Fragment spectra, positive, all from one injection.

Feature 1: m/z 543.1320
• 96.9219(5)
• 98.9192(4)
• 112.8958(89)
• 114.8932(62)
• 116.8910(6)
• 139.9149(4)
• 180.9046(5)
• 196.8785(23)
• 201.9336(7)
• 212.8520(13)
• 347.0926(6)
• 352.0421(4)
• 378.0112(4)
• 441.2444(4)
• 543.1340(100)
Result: Ion formula C21H28NaO15+; adduct and structure open. A better scan would help confirm this. Much of the strong signal is not assigned to this ion. RT = 16 s

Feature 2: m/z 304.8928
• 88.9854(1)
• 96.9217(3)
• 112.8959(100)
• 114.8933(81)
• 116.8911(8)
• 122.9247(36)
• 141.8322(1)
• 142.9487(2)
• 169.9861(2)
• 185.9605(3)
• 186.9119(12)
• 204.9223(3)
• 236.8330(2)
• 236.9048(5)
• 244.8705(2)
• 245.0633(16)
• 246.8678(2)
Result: Likely inorganic or metal-containing ion. (p = 0.80). RT = 14 s

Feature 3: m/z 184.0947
• 60.0811(2)
• 70.0657(1)
• 72.0811(1)
• 83.0607(5)
• 84.0808(3)
• 86.0966(10) = C5H12N+ (loss of C2H3NaO3)
• 95.0605(6)
• 97.0763(1)
• 107.0602(1)
• 109.0757(1)
• 113.0713(1)
• 121.0761(5)
• 123.0918(4)
• 124.0871(6)
• 125.0010(7)
• 125.0211(100) = C4H6NaO3+ (loss of C3H9N)
• 125.0713(11)
• 126.0243(3)
• 137.0711(1)
• 139.0863(4)
• 149.0715(9)
• 153.1026(1)
• 155.0809(1)
• 156.9747(9)
• 167.0817(14)
• 167.1181(1)
• 174.9851(6)
• 184.0947(19) = C7H15NNaO3+ precursor
Result: [M+Na]+ of C7H15NO3; best candidate, uncertain: Carnitine, C[N+](C)(C)CC(O)CC(=O)O. (p = 0.65). RT = 15 s.
Structure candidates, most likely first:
- 65% Carnitine, C[N+](C)(C)CC(O)CC(=O)O as [M+Na]+
- 3% C[N+](C)(C)C(CO)CC(=O)[O-] as [M+Na]+ (in silico)
- 32% not listed

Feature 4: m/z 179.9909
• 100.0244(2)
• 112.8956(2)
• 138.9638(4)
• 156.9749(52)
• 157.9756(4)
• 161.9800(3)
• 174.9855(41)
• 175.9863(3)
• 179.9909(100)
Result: Likely inorganic or metal-containing ion. (p = 0.80). RT = 14 s

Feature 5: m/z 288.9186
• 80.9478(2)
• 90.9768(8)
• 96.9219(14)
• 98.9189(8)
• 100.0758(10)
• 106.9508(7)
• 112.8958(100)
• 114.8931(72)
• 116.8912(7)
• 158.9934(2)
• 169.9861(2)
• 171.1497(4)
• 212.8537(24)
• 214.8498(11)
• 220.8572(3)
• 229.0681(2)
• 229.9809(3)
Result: Likely inorganic or metal-containing ion. (p = 0.80). RT = 14 s

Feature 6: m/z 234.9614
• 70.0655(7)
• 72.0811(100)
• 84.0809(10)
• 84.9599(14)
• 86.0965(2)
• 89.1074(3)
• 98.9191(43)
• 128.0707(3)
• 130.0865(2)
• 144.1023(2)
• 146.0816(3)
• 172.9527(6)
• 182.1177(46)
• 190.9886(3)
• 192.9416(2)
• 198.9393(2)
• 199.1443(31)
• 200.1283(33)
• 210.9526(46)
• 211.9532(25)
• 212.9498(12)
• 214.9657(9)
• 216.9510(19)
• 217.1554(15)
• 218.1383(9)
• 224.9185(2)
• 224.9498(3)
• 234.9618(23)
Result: Likely inorganic or metal-containing ion. A better scan would help confirm this. (p = 0.78). RT = 13 s

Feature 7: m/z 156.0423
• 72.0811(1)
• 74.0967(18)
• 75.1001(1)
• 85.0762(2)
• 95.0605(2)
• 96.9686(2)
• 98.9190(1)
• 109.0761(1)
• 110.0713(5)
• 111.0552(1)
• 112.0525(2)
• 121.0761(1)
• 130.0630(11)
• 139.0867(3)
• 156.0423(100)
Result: Likely inorganic or metal-containing ion. A better scan would help confirm this. (p = 0.78). RT = 15 s

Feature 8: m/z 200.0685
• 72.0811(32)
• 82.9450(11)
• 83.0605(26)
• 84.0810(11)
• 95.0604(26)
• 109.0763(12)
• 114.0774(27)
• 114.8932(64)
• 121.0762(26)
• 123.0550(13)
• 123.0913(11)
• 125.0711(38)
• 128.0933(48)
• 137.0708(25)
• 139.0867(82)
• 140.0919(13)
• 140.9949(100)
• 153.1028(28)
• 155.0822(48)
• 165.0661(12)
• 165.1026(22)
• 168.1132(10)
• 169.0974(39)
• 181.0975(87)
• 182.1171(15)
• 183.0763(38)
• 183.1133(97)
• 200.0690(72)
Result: Ion formula C7H15KNO3+; adduct and structure open. Another ion of the same compound would help confirm this. RT = 15 s

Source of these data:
Species: Homo sapiens
Acquired on: Q Exactive
Material: saliva
Time: waking
Extract: 80% methanol
Dataset: SEED - Saliva Dataset
Tags: saliva, human, SEED
